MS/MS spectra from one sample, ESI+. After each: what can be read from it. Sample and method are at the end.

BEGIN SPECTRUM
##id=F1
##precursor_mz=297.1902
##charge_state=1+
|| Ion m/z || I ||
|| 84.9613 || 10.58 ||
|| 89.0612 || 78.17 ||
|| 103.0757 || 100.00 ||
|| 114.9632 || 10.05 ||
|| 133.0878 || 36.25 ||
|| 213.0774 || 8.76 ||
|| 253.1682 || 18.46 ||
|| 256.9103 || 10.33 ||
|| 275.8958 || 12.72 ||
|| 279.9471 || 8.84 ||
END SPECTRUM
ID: [M+H]+ of C13H28O7; best candidate, uncertain: hexaethylene glycol monomethyl ether, COCCOCCOCCOCCOCCOCCO. Likely class: Organooxygen compounds. This scan alone may not settle the call. RT = 0.8 min.
Possible structures for C13H28O7 [M+H]+ (probability): hexaethylene glycol monomethyl ether, COCCOCCOCCOCCOCCOCCO (70%) | not listed (30%)
Annotated peaks: 253.1682 C11H25O6+ | 133.0878 C6H13O3+ | 103.0757 C5H11O2+ | 89.0612 C4H9O2+

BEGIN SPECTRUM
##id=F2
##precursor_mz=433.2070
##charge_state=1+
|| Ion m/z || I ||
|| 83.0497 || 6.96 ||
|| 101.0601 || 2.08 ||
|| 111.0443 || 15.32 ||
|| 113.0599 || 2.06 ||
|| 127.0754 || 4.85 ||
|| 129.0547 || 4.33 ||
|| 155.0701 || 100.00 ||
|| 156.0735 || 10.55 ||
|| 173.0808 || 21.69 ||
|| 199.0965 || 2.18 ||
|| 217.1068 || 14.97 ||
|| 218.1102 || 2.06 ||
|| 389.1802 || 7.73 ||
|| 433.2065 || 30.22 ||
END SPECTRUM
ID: [M+H]+ of C20H32O10; best candidate, uncertain: 1,4,7,14,17,20-hexaoxacyclohexacosane-8,13,21,26-tetrone, O=C1CCCCC(=O)OCCOCCOC(=O)CCCCC(=O)OCCOCCO1. Likely class: Carboxylic acids and derivatives. RT = 0.8 min.
Possible structures for C20H32O10 [M+H]+ (probability): 1,4,7,14,17,20-hexaoxacyclohexacosane-8,13,21,26-tetrone, O=C1CCCCC(=O)OCCOCCOC(=O)CCCCC(=O)OCCOCCO1 (67%) | not listed (33%)
Annotated peaks: 433.2065 C20H33O10+ (precursor) | 389.1802 C18H29O9+ | 217.1068 C10H17O5+ | 173.0808 C8H13O4+ | 155.0701 C8H11O3+ | 129.0547 C6H9O3+ | 127.0754 C7H11O2+ | 111.0443 C6H7O2+ | 83.0497 C5H7O+

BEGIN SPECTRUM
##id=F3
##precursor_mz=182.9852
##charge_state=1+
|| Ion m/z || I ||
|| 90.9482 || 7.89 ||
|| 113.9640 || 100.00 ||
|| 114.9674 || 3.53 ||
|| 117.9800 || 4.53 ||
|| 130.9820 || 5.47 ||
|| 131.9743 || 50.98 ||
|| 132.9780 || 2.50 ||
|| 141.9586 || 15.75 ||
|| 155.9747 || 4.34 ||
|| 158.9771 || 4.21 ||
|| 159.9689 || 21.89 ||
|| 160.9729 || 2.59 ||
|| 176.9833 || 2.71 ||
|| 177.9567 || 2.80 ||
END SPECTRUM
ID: Reads as inorganic or metal-containing ion. RT = 0.8 min

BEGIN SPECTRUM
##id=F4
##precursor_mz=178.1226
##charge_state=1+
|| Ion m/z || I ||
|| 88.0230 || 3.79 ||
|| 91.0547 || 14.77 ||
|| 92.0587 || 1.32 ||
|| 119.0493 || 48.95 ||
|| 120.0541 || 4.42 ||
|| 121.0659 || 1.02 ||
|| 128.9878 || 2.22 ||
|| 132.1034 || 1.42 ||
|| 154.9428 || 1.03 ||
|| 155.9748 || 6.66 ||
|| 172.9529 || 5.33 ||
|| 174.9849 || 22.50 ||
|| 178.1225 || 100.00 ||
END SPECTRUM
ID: Ion formula C11H16NO+; adduct and structure open. This scan alone may not settle the call. RT = 0.8 min.
Annotated peaks: 178.1225 C11H16NO+ (precursor) | 119.0493 C8H7O+ | 91.0547 C7H7+

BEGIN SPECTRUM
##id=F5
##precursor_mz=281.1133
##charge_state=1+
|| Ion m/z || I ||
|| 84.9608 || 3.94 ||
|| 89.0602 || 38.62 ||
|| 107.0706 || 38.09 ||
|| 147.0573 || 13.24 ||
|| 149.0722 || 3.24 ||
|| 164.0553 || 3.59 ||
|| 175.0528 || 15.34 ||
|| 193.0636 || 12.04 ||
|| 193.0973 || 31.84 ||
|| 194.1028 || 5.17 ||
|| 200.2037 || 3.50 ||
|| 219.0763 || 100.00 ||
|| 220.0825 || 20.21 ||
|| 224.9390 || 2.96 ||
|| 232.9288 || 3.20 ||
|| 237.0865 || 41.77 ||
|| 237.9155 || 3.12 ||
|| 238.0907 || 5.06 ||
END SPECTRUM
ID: Formula candidates: C13H17N2O5+, score 0.70. The first would be C13H16N2O5 as [M+H]+. Assuming C13H17N2O5+: main product ions: 237.0865 C11H13N2O4+, 219.0763 C11H11N2O3+, 193.0973 C10H13N2O2+, 193.0636 C9H9N2O3+, 175.0528 C9H7N2O2+, 147.0573 C8H7N2O+, 107.0706 C4H11O3+, 89.0602 C4H9O2+. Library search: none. RT = 0.8 min

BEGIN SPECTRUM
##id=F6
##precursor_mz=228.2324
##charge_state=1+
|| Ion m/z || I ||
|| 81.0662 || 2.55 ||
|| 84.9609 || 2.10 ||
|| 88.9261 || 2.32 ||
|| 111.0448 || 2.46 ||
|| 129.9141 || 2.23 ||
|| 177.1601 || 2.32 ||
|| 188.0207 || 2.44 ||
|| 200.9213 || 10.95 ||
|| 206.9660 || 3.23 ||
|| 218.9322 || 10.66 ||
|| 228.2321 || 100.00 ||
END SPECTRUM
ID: Reads as inorganic or metal-containing ion. RT = 0.8 min

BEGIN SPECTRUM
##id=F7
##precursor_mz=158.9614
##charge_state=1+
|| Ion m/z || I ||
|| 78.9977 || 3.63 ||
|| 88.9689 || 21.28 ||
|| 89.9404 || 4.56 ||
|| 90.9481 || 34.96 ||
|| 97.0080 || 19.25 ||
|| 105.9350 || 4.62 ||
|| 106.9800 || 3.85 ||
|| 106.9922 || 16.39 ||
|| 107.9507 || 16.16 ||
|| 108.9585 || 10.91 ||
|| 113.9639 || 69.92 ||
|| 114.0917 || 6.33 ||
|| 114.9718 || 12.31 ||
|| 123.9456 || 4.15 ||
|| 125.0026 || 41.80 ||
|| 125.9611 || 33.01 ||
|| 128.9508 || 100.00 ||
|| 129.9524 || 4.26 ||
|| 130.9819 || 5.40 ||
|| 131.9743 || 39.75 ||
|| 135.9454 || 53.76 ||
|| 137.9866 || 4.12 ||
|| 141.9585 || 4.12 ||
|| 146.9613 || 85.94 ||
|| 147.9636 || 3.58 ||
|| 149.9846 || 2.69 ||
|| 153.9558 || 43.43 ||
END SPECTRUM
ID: Reads as inorganic or metal-containing ion. RT = 0.8 min

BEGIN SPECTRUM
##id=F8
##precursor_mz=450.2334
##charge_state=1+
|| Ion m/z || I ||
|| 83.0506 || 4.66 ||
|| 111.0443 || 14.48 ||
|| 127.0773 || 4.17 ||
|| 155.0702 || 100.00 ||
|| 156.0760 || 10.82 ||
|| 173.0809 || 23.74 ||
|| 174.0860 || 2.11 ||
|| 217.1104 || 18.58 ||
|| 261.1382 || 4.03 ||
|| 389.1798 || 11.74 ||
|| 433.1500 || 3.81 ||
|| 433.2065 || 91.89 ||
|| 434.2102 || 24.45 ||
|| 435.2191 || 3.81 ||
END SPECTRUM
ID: Likely 1,4,7,14,17,20-hexaoxacyclohexacosane-8,13,21,26-tetrone, O=C1CCCCC(=O)OCCOCCOC(=O)CCCCC(=O)OCCOCCO1 (C20H32O10, [M+NH4]+). Likely class: Carboxylic acids and derivatives. RT = 0.8 min.
Possible structures for C20H32O10 [M+NH4]+ (probability): 1,4,7,14,17,20-hexaoxacyclohexacosane-8,13,21,26-tetrone, O=C1CCCCC(=O)OCCOCCOC(=O)CCCCC(=O)OCCOCCO1 (74%) | not listed (26%)
Annotated peaks: 433.2065 C20H33O10+ | 389.1798 C18H29O9+ | 173.0809 C8H13O4+ | 155.0702 C8H11O3+ | 127.0773 C7H11O2+ | 111.0443 C6H7O2+ | 83.0506 C5H7O+

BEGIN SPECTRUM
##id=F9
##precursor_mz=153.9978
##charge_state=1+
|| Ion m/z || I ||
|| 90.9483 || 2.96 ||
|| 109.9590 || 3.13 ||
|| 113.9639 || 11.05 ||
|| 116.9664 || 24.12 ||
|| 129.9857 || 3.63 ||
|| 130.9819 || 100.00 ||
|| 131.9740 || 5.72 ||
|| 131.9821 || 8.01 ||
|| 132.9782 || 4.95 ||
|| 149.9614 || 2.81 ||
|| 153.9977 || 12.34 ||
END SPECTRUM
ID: Reads as inorganic or metal-containing ion. RT = 0.8 min

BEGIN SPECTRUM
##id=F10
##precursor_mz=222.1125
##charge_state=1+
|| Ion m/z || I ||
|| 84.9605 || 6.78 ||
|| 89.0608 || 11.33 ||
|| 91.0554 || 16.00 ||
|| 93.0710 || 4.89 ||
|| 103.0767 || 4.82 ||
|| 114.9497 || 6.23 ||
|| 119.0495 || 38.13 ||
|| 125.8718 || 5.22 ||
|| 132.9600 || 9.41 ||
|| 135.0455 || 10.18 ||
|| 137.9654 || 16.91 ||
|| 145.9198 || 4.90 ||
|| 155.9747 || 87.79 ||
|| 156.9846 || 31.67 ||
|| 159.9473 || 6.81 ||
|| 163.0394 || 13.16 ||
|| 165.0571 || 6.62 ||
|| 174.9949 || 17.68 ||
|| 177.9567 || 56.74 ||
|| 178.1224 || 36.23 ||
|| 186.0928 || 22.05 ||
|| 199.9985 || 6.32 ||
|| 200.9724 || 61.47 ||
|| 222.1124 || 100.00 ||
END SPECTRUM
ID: Ion formula C12H16NO3+; adduct and structure open. This scan alone may not settle the call. Some main peaks are unassigned, so the spectrum may be mixed. RT = 0.8 min

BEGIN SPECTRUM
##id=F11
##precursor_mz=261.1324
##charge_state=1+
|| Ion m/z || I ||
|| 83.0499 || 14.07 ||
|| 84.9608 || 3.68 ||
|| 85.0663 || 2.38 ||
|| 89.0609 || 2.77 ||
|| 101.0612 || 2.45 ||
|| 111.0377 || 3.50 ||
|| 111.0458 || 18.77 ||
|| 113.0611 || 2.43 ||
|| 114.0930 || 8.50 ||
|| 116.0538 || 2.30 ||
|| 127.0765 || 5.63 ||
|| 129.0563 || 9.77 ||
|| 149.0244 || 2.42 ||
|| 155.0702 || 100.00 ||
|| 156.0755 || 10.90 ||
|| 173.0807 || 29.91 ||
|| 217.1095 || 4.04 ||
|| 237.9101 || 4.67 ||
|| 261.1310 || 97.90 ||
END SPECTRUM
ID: Likely magnesium adduct ion: MgC12H19N3O2+. RT = 0.8 min

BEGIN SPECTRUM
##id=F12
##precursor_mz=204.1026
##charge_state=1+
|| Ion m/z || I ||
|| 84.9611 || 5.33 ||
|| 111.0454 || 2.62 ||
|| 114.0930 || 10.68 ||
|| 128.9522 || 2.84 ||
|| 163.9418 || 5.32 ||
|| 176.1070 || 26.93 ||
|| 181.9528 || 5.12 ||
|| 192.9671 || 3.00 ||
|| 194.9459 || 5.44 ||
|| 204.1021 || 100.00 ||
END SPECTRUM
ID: Ion formula C12H14NO2+; adduct and structure open. RT = 0.8 min

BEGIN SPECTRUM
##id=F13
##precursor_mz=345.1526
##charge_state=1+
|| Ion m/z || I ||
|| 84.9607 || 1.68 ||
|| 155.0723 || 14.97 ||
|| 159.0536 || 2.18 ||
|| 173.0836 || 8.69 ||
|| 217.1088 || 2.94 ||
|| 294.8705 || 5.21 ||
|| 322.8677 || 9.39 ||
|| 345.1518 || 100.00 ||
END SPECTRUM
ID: Best ion formula, uncertain: C14H26NaO8+. This ion alone may not settle the call. RT = 0.8 min.
Annotated peaks: 345.1518 C14H26NaO8+ (precursor) | 217.1088 C10H17O5+ | 173.0836 C8H13O4+ | 155.0723 C8H11O3+

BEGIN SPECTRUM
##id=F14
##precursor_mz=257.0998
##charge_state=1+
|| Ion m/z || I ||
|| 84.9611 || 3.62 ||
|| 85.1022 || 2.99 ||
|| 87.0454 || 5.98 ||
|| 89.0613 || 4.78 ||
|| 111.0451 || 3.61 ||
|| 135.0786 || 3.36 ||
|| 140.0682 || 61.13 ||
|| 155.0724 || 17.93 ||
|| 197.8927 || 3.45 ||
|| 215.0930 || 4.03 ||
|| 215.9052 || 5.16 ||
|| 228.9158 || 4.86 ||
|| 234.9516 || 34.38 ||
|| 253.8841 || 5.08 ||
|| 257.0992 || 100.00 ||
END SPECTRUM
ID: Ion formula C10H18NaO6+; adduct and structure open. This ion alone may not settle the call. RT = 0.8 min

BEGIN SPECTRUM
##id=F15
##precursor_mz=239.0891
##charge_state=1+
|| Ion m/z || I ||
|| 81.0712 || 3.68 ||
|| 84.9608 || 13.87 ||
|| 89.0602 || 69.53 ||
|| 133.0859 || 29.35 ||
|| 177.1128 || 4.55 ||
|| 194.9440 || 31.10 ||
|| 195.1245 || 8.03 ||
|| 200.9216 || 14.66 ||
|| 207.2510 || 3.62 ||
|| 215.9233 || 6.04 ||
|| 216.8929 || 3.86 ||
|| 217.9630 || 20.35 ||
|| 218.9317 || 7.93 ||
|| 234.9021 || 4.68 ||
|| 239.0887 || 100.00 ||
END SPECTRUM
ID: [M+Na]+ of C10H16O5; best candidate, uncertain: Lactone G (AA-DEG), O=C1CCCCC(=O)OCCOCCO1. This ion alone may not settle the call. RT = 0.8 min.
Annotated peaks: 239.0887 C10H16NaO5+ (precursor) | 133.0859 C6H13O3+ | 89.0602 C4H9O2+ | 81.0712 C6H9+

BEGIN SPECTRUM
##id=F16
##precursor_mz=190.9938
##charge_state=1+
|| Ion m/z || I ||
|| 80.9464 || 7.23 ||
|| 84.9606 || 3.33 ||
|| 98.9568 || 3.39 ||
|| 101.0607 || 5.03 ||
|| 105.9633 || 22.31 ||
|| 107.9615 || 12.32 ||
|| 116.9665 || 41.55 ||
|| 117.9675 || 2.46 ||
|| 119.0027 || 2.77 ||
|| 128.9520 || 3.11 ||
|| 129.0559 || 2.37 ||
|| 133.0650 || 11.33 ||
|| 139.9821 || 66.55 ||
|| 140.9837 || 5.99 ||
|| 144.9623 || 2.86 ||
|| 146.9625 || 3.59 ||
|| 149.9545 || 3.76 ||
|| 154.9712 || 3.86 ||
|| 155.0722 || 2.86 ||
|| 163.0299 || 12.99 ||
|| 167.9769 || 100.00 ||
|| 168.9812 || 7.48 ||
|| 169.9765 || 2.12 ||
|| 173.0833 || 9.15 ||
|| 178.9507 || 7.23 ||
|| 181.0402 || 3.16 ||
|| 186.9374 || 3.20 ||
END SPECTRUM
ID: Reads as inorganic or metal-containing ion. RT = 0.9 min

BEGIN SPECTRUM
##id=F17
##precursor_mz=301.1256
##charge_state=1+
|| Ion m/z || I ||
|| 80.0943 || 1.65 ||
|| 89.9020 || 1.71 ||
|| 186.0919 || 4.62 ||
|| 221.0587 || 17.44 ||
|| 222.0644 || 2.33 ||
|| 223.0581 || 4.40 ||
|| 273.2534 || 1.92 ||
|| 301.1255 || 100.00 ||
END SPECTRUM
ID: Best ion formula, uncertain: C13H18N4NaO3+. This ion alone may not settle the call. RT = 0.9 min

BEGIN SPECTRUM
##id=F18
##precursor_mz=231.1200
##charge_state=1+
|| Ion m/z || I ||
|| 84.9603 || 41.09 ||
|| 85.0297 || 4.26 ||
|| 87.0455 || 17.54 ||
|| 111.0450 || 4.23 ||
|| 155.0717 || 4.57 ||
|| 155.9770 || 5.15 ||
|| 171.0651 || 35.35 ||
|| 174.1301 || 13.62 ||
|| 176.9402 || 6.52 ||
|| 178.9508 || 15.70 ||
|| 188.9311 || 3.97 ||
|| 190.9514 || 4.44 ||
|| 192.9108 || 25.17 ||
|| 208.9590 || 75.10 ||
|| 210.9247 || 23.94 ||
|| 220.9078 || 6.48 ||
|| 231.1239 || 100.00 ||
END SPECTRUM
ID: Best ion formula, uncertain: C9H20NaO5+. This scan alone may not settle the call. Some main peaks are unassigned, so the spectrum may be mixed. RT = 0.9 min

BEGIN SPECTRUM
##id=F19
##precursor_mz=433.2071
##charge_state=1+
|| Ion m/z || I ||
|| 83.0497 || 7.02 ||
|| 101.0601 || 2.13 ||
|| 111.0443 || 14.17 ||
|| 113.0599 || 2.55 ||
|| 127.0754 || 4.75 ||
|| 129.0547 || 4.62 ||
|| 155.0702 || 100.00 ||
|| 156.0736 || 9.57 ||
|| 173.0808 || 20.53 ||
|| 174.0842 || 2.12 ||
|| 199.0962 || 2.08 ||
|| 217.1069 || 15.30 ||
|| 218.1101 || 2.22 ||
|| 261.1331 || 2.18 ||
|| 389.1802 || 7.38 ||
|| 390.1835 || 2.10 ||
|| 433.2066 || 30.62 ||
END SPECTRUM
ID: [M+H]+ of C20H32O10; best candidate, uncertain: 1,4,7,14,17,20-hexaoxacyclohexacosane-8,13,21,26-tetrone, O=C1CCCCC(=O)OCCOCCOC(=O)CCCCC(=O)OCCOCCO1. Likely class: Carboxylic acids and derivatives. RT = 0.9 min.
Possible structures for C20H32O10 [M+H]+ (probability): 1,4,7,14,17,20-hexaoxacyclohexacosane-8,13,21,26-tetrone, O=C1CCCCC(=O)OCCOCCOC(=O)CCCCC(=O)OCCOCCO1 (67%) | not listed (33%)
Annotated peaks: 433.2066 C20H33O10+ (precursor) | 389.1802 C18H29O9+ | 217.1069 C10H17O5+ | 173.0808 C8H13O4+ | 155.0702 C8H11O3+ | 129.0547 C6H9O3+ | 127.0754 C7H11O2+ | 111.0443 C6H7O2+ | 83.0497 C5H7O+

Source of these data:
Instrument: Q Exactive
Preparation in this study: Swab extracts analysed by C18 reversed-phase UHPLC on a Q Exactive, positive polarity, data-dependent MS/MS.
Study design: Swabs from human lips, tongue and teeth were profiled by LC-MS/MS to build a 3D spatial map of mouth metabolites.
Run type: standard
Method: C18 RP-UHPLC, Q Exactive, positive mode
Dataset: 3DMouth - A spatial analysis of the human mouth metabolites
